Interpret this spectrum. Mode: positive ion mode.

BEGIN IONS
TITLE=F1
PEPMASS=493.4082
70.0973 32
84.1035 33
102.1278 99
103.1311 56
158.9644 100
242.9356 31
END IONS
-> Tentative composition C30H54NO4+. The selected precursor is its M+1 isotope peak. RT 29.5 min. CE 21.

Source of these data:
Source: Homo sapiens; human cytomegalovirus
Acquired on: Thermo Orbitrap Exploris 240
Preparation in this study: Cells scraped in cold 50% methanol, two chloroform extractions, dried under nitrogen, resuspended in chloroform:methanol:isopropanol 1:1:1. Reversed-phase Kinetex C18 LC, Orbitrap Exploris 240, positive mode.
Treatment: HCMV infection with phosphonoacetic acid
Method: positive mode, reversed phase C18
Dose: 100 ug/mL
Time: 72 hours post infection
Material: cultured primary fibroblast cells
Strain: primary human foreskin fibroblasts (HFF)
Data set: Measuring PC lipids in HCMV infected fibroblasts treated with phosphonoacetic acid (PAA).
